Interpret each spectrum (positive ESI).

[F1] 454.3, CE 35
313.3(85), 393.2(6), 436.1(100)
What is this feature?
Ion formula probably C21H45NO7P+. This scan alone may not settle the call. Eluted at 39.9 min.

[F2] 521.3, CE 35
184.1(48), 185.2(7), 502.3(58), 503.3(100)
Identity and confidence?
Ion formula probably C26H51NO7P+. What was isolated is the M+1 isotope of that ion. Eluted at 39.6 min.

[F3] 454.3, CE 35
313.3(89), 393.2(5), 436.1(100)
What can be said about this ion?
Ion formula probably C21H45NO7P+. This scan alone may not settle the call. Eluted at 39.8 min.

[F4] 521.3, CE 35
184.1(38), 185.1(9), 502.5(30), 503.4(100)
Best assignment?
Ion formula probably C26H51NO7P+. What was isolated is the M+1 isotope of that ion. Eluted at 39.8 min.

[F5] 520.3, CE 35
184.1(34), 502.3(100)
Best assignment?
Ion formula probably C26H51NO7P+. This scan alone may not settle the call. Eluted at 39.7 min.

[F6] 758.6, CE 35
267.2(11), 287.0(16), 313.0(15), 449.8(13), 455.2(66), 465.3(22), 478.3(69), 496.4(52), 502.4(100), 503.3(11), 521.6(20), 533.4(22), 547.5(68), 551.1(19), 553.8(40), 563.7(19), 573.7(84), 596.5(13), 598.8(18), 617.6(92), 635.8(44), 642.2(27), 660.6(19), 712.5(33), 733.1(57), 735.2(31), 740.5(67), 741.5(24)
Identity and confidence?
Ion formula probably C42H81NO8P+. This scan alone may not settle the call. Eluted at 39.1 min.

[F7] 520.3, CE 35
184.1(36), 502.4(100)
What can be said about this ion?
Ion formula probably C26H51NO7P+. This scan alone may not settle the call. Eluted at 39.8 min.

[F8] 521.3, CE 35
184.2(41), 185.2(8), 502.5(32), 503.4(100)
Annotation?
Ion formula probably C26H51NO7P+. What was isolated is the M+1 isotope of that ion. Eluted at 39.7 min.

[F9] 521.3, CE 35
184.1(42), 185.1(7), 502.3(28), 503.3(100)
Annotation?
Tentatively the lipid LPC 18:2 (C26H51NO7P, [M]+). What was isolated is the M+1 isotope of that ion. Confidence 0.60. Eluted at 39.6 min.

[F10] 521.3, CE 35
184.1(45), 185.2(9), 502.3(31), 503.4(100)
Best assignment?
Ion formula probably C26H51NO7P+. What was isolated is the M+1 isotope of that ion. Eluted at 39.7 min.

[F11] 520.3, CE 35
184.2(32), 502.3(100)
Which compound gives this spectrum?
Tentatively the lipid LPC 18:2 (C26H50NO7P, [M+H]+). This scan alone may not settle the call. Confidence 0.67. Eluted at 39.8 min.

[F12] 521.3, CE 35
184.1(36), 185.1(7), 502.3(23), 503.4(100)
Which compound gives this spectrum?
Ion formula probably C26H51NO7P+. What was isolated is the M+1 isotope of that ion. Eluted at 39.8 min.

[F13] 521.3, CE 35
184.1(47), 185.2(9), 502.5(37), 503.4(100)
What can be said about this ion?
Ion formula probably C26H51NO7P+. What was isolated is the M+1 isotope of that ion. Eluted at 39.7 min.

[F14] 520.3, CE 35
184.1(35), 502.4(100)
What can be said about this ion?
Ion formula probably C26H51NO7P+. This scan alone may not settle the call. Eluted at 39.6 min.

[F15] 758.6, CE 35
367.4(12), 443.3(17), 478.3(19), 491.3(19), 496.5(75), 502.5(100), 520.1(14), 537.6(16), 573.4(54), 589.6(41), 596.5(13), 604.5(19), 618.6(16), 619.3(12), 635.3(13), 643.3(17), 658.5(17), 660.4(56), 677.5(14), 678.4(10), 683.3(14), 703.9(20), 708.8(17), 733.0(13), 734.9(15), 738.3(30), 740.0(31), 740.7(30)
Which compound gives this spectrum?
Ion formula probably C42H81NO8P+. This scan alone may not settle the call. Eluted at 39.1 min.

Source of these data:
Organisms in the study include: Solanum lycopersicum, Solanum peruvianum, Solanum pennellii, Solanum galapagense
Mass spectrometer: LTQ-FT (Thermo Fisher Scientific)
This injection: cultivar: Micro-Tom; tissue: fruit; organism: Solanum lycopersicum
Title: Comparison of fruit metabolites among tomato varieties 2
